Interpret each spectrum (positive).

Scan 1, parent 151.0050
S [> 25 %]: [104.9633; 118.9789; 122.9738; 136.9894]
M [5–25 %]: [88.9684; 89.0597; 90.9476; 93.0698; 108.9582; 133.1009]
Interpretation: Reads as inorganic or metal-containing ion. Estimated probability 0.80. Eluted at 874 s.

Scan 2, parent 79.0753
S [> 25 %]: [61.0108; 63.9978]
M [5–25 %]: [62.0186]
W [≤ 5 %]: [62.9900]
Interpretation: Tentative composition C3H11O2+. This ion alone may not settle the call. Eluted at 851 s.

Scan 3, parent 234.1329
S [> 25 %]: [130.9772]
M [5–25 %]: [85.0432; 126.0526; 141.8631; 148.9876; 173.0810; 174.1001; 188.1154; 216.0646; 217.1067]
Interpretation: Tentative composition C10H20NO5+. This ion alone may not settle the call. Eluted at 875 s.

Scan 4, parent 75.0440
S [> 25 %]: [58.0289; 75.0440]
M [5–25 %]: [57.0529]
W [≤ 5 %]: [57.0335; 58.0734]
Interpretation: C3H7O2+; most likely C3H6O2 as [M+H]+. No structure assigned. Eluted at 872 s.

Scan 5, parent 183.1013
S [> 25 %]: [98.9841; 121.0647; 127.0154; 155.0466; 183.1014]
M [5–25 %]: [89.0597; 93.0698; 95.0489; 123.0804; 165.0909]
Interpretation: C10H15O3+; most likely C10H14O3 as [M+H]+. No structure assigned. Eluted at 868 s.

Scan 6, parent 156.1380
S [> 25 %]: [58.0653 [C3H8N+ (C6H10O lost)]; 156.1382 [C9H18NO+ precursor]]
M [5–25 %]: [83.0492 [C5H7O+ (C4H11N lost)]]
Interpretation: Likely Triacetonamine, CC1(C)CC(=O)CC(C)(C)N1 or a close isomer (C9H17NO, [M+H]+). Estimated probability 0.72. Eluted at 858 s.
Structure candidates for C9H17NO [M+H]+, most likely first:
- Triacetonamine, CC1(C)CC(=O)CC(C)(C)N1 46%
- other 54%

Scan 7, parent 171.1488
S [> 25 %]: [89.0709 [C3H9N2O+ (C6H10 lost)]; 171.1490 [C9H19N2O+ precursor]]
M [5–25 %]: [72.0443 [C3H6NO+ (C6H13N lost)]]
W [≤ 5 %]: [57.0700 [C4H9+ (C5H10N2O lost)]; 73.0284; 83.0855 [C6H11+ (C3H8N2O lost)]; 87.0440; 125.0961; 153.0907; 157.0176]
Interpretation: Tentatively 3-Cyclohexyl-1,1-dimethylurea, CN(C)C(=O)NC1CCCCC1 (C9H18N2O, [M+H]+). Estimated probability 0.65. Eluted at 876 s.
Structure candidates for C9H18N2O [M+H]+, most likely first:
- 3-Cyclohexyl-1,1-dimethylurea, CN(C)C(=O)NC1CCCCC1 65%
- other 35%

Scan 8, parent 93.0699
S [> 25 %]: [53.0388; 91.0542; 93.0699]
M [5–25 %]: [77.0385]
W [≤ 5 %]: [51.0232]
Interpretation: Ion formula C7H9+; adduct and structure open. Eluted at 866 s.

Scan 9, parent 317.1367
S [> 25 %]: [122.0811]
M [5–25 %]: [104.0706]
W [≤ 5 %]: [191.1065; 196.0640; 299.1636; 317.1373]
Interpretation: Fragments with one fitting formula: 122.0811 C4H12NO3+, 104.0706 C4H10NO2+. Candidate ion formulas, none certain: C12H22N4O4P+ (score 0.23, explains 83%). Eluted at 871 s.

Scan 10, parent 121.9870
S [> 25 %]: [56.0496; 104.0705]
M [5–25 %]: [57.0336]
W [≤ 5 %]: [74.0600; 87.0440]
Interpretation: Unknown. Eluted at 867 s.

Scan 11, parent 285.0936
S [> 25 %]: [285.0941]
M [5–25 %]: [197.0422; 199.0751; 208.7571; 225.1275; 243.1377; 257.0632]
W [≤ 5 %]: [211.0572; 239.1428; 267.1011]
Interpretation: Mass differences fit C2H4 to 257.0632. Eluted at 850 s.

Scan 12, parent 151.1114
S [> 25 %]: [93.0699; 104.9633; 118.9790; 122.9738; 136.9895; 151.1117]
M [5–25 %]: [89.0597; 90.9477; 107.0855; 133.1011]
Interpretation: Tentative composition C10H15O+. Some main peaks are unassigned, so the spectrum may be mixed. Eluted at 865 s.

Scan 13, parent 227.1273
S [> 25 %]: [89.0597 [C4H9O2+ (C8H10O2 lost)]; 121.0647 [C8H9O+ (C4H10O3 lost)]]
M [5–25 %]: [90.9766; 93.0699 [C7H9+ (C5H10O4 lost)]; 95.0491 [C6H7O+ (C6H12O3 lost)]; 165.0908 [C10H13O2+ (C2H6O2 lost)]; 199.1115; 207.1431; 227.1264 [C12H19O4+ precursor]]
W [≤ 5 %]: [107.0855 [C8H11+ (C4H8O4 lost)]]
Interpretation: Tentatively 2-[2-(2-phenoxyethoxy)ethoxy]ethanol, OCCOCCOCCOc1ccccc1 (C12H18O4, [M+H]+). Estimated probability 0.58. Eluted at 860 s.
Structure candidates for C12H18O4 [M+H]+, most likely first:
- 2-[2-(2-phenoxyethoxy)ethoxy]ethanol, OCCOCCOCCOc1ccccc1 58%
- 2-[1-(2-phenoxyethoxy)ethoxy]ethanol, CC(OCCO)OCCOc1ccccc1 5%
- other 37%

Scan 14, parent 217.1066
S [> 25 %]: [111.0440 [C6H7O2+ (C4H10O3 lost)]; 155.0702 [C8H11O3+ (C2H6O2 lost)]; 173.0808 [C8H13O4+ (C2H4O lost)]; 217.1056 [C10H17O5+ precursor]]
M [5–25 %]: [89.0597 [C4H9O2+ (C6H8O3 lost)]; 129.0545 [C6H9O3+ (C4H8O2 lost)]; 199.0965 [C10H15O4+ (H2O lost)]]
W [≤ 5 %]: [83.0492 [C5H7O+ (C5H10O4 lost)]; 101.0597 [C5H9O2+ (C5H8O3 lost)]; 171.1166]
Interpretation: [M+H]+ of C10H16O5; a weak lead is Lactone G (AA-DEG), O=C1CCCCC(=O)OCCOCCO1 or something close to it. Estimated probability 0.61. Eluted at 851 s.
Structure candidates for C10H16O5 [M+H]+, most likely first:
- Lactone G (AA-DEG), O=C1CCCCC(=O)OCCOCCO1 47%
- other 53%

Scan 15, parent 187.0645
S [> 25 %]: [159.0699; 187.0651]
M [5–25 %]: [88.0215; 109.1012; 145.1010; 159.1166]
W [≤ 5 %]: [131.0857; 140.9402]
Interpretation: Mass differences fit CO to 159.0699. Fragments with one fitting formula: 109.1012 C8H13+. Candidate ion formulas, none certain: C6H11N4OS+ (score 0.11, explains 42%). Eluted at 854 s.

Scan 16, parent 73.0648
S [> 25 %]: [55.0544 [C4H7+ (H2O lost)]; 73.0648 [C4H9O+ precursor]]
W [≤ 5 %]: [53.0387; 58.0414]
Interpretation: C4H9O+; most likely C4H8O as [M+H]+. No structure assigned. Likely class: Organooxygen compounds. Estimated probability 0.95. Eluted at 859 s.
Structure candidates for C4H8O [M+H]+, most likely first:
- Butanone, CCC(C)=O 47%
- 2-methylpropanal, CC(C)C=O 11%
- other 42%

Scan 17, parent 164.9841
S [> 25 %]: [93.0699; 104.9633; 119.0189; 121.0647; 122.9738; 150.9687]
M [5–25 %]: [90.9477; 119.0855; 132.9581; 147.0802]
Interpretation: Probably not a sample metabolite as such: iron adduct ion, FeC3H9O4+. Estimated probability 0.97. Eluted at 861 s.

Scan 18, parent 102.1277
S [> 25 %]: [102.1276 [C6H16N+ precursor]]
M [5–25 %]: [58.0653 [C3H8N+ (C3H8 lost)]; 74.0964 [C4H12N+ (C2H4 lost)]]
W [≤ 5 %]: [56.0496; 57.0700 [C4H9+ (C2H7N lost)]; 60.0445; 60.0808 [C3H10N+ (C3H6 lost)]; 72.0808 [C4H10N+ (C2H6 lost)]; 74.0600; 85.0283]
Interpretation: [M+H]+ of C6H15N, probably Triethylamine, CCN(CC)CC. Likely class: Organonitrogen compounds. Estimated probability 0.76. Eluted at 863 s.
Structure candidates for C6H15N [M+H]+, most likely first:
- Triethylamine, CCN(CC)CC 76%
- other 24%

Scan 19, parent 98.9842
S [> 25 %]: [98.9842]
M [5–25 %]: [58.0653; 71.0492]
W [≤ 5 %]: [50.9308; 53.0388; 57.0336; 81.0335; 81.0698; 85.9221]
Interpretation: Tentative composition H4O4P+. May be an in-source fragment. Eluted at 855 s.

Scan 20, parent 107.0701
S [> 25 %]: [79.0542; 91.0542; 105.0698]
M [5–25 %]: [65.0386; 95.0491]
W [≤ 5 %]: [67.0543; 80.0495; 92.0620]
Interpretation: Tentative composition C4H11O3+. This spectrum alone may not be enough to confirm it. Some main peaks are unassigned, so the spectrum may be mixed. Eluted at 874 s.

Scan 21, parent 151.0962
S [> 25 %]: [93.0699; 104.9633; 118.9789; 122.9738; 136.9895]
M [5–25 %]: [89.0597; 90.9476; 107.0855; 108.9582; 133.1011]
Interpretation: C6H15O4+; most likely C6H14O4 as [M+H]+. No structure assigned. Some main peaks are unassigned, so the spectrum may be mixed. Eluted at 868 s.

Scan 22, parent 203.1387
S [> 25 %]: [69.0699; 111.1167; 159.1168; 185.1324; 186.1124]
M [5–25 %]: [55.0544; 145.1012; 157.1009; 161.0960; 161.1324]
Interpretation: Mass differences fit NH3 to 186.1124. Fragments with one fitting formula: 111.1167 C8H15+, 69.0699 C5H9+, 55.0544 C4H7+. Eluted at 862 s.

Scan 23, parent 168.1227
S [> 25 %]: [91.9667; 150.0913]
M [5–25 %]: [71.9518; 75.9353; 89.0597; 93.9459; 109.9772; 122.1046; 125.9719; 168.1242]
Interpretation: Tentative composition C6H18NO4+. This ion alone may not settle the call. Eluted at 870 s.

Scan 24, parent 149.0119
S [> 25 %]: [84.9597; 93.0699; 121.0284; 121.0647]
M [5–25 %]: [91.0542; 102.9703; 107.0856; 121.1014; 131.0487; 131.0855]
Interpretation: Mass differences fit C2H6O to 102.9703. Eluted at 856 s.

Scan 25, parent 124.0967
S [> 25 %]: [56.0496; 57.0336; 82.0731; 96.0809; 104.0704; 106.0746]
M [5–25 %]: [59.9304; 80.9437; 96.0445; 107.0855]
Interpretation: No confident match or formula. Eluted at 855 s.

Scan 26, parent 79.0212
S [> 25 %]: [63.9978; 79.0212 [C2H7OS+ precursor]]
M [5–25 %]: [61.0107 [C2H5S+ (H2O lost)]]
W [≤ 5 %]: [62.0186; 62.9900]
Interpretation: C2H6OS, seen as [M+H]+; assigned to Dimethyl sulfoxide, C[S+](C)[O-]. Estimated probability 0.90. Eluted at 858 s.
Structure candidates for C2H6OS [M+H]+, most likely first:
- Dimethyl sulfoxide, C[S+](C)[O-] 90%
- other 10%

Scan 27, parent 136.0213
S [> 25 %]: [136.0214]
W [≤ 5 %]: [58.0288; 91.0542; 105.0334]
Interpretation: Tentative composition C7H6NS+. Eluted at 875 s.

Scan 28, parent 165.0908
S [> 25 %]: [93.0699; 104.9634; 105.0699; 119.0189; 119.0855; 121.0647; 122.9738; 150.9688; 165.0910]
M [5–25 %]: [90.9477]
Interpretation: Tentative composition C10H13O2+. Eluted at 854 s.

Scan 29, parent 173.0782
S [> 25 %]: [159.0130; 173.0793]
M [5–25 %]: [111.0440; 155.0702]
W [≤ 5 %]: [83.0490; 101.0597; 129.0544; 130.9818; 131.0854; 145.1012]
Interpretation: Not annotated. Eluted at 874 s.

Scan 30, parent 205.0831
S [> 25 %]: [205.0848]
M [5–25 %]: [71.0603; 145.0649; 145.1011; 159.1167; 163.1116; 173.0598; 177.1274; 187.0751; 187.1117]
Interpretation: Tentative composition C10H14NaO3+. This spectrum alone may not be enough to confirm it. Eluted at 860 s.

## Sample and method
Mass spectrometer: Q Exactive HF
Study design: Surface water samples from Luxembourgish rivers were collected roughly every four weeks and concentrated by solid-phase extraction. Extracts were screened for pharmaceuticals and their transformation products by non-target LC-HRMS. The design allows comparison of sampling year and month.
Setting: river, Luxembourg monitoring
Extract: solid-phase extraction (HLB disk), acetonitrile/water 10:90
Material: river surface water
Method: LC-HRMS Q Exactive HF, positive mode
Project: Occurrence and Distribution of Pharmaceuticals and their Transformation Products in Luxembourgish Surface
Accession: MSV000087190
